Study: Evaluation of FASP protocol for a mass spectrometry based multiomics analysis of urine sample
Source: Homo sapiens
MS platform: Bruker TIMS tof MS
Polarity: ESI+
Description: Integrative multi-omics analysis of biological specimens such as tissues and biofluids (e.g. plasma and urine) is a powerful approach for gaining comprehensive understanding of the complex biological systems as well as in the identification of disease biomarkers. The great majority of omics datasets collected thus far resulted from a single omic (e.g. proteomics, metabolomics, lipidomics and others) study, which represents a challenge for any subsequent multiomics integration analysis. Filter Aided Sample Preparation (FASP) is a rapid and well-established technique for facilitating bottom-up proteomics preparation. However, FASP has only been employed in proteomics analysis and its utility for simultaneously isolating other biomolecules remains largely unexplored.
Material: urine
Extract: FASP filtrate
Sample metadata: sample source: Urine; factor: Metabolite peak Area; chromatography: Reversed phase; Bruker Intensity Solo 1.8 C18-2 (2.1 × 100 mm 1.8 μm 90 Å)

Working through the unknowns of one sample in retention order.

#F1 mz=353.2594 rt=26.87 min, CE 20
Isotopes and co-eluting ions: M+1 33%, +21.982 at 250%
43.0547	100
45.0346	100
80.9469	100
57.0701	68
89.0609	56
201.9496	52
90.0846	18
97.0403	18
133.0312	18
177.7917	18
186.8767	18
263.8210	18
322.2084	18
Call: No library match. Formula: undetermined. Small ions: 97.0403 C4H5N2O+, 89.0609 C4H9O2+, 57.0701 C4H9+, 45.0346 C2H5O+, 43.0547 C3H7+.

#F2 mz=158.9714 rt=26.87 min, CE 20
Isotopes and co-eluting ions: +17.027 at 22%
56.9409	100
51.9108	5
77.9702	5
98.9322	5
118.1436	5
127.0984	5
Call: Reads as inorganic or metal-containing ion.

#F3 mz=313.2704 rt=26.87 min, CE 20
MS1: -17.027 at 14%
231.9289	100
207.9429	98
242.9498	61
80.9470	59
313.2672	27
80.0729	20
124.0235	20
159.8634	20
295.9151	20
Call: Best ion formula, uncertain: C19H37O3+. This scan alone may not settle the call. Much of the strong signal is not assigned to this ion.
